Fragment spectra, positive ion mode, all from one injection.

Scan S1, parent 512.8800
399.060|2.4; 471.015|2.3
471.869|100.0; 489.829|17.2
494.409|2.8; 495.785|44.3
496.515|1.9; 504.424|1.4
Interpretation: Likely inorganic or metal-containing ion. This scan alone may not settle the call. Eluted at 5.4 min.

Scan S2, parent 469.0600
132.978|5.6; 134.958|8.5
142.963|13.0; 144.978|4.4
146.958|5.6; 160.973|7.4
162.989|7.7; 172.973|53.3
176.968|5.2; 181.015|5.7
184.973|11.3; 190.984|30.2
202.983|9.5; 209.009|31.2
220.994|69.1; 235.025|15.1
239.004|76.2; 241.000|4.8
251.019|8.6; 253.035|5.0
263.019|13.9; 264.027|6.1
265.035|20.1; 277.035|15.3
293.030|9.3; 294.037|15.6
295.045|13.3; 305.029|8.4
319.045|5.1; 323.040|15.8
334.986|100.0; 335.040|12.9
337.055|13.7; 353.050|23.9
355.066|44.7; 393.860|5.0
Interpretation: Likely metal adduct ion. Eluted at 5.3 min.

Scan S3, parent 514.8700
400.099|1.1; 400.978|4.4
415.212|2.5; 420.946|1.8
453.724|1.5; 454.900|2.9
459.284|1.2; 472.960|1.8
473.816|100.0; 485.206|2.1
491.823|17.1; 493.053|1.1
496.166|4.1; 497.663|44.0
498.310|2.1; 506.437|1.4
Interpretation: Likely inorganic or metal-containing ion. Eluted at 5.6 min.

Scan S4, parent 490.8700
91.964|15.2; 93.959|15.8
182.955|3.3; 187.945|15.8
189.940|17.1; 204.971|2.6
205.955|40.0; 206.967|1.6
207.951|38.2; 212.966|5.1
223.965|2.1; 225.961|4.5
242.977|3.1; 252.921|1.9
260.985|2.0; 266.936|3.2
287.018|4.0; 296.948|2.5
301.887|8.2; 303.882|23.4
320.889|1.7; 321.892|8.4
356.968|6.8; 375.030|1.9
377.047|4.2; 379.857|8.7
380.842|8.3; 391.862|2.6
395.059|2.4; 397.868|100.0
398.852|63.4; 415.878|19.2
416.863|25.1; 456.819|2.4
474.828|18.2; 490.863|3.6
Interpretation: Likely inorganic or metal-containing ion. Eluted at 5.3 min.

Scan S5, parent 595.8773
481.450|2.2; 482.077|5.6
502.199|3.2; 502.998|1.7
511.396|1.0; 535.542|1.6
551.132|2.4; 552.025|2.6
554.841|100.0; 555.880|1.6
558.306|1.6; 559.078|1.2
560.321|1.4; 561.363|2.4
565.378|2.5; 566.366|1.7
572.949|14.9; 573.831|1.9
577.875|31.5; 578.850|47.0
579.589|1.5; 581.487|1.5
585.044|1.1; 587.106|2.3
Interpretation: Likely inorganic or metal-containing ion. This scan alone may not settle the call. Eluted at 5.7 min.

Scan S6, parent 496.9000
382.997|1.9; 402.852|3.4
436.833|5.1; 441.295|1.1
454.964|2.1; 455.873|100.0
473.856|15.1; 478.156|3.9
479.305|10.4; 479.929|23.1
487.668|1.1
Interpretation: Likely inorganic or metal-containing ion. Eluted at 5.5 min.

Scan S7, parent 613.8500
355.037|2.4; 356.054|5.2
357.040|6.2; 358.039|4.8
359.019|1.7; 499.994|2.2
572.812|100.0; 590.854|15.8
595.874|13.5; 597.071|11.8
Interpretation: Likely inorganic or metal-containing ion. This scan alone may not settle the call. Eluted at 5.4 min.

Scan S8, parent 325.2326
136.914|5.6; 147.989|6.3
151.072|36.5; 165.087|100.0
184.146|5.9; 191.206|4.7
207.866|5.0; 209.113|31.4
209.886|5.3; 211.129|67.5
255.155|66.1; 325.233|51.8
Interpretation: Candidate ion formulas, none certain: C17H34NaO4+ (score 0.18, explains 73%). Eluted at 5.5 min.

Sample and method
Organism or sample type: Homo sapiens
Mass spectrometer: LTQ Orbitrap Velos
Preparation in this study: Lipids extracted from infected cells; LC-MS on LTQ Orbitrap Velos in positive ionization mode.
Sample metadata: dose: MOI 5; strain: 2B4; treatment: icSARS-CoV infection; material: cells; method: lipidomics, positive ionization, LTQ Orbitrap Velos; time: 0 h post-infection
Study: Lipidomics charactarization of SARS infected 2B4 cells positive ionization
Tags: proteomics
MassIVE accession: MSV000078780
